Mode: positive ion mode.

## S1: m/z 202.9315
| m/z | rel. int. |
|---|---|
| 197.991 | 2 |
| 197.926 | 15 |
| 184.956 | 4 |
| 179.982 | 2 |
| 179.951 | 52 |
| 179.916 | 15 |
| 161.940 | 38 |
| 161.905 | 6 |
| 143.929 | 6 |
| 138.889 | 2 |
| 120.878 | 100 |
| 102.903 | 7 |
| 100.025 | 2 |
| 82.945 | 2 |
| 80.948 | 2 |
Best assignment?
Reads as inorganic or metal-containing ion. RT 0.6 min.

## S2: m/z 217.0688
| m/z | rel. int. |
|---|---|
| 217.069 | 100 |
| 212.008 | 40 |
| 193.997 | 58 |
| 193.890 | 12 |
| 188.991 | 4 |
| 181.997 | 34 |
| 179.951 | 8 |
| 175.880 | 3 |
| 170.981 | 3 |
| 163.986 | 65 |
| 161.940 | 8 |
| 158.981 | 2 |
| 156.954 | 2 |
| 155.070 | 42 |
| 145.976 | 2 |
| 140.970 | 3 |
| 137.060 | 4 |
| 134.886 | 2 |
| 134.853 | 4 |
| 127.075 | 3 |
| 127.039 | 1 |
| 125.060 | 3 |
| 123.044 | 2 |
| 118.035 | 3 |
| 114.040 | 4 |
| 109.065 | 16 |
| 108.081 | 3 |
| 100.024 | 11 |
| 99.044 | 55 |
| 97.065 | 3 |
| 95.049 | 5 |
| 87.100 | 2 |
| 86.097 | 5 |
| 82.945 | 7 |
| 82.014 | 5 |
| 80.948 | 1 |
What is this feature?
Best ion formula, uncertain: C7H14NaO6+. The call may need more than this one scan. Much of the strong signal is not assigned to this ion. RT 0.7 min.

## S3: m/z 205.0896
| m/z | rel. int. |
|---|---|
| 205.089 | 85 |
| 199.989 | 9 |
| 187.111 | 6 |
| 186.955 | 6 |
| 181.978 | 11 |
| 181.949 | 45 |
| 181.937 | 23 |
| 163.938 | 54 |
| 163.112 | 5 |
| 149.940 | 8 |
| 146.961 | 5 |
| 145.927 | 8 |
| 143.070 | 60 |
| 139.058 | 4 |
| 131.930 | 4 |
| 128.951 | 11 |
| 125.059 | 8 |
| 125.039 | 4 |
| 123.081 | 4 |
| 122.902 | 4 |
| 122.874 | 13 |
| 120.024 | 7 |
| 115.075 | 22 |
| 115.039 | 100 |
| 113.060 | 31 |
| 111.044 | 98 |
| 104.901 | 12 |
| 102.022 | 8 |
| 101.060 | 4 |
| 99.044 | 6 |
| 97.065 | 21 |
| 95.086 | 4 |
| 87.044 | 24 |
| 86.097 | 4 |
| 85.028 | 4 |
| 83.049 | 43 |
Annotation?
Best ion formula, uncertain: C9H17O3S+. RT 0.8 min.
Annotated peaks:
  205.089: C9H17O3S+ precursor
  143.070: C7H11O3+ (C2H6S lost)
  115.075: C6H11O2+ (C3H6OS lost)
  115.039: C5H7O3+ (C4H10S lost)
  113.060: C6H9O2+ (C3H8OS lost)
  111.044: C6H7O2+ (C3H10OS lost)
  99.044: C5H7O2+
  97.065: C6H9O+
  95.086: C7H11+
  87.044: C4H7O2+
  85.028: C4H5O2+
  83.049: C5H7O+

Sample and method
Source given for the study: environmental samples
MS platform: Q Exactive
Preparation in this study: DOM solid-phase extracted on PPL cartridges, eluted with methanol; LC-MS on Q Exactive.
Sample metadata: extract: PPL solid-phase extraction, methanol; material: seawater dissolved organic matter (PPL extract); setting: water depth 150 m
Study: DOM - Patagonia Fjord
Repository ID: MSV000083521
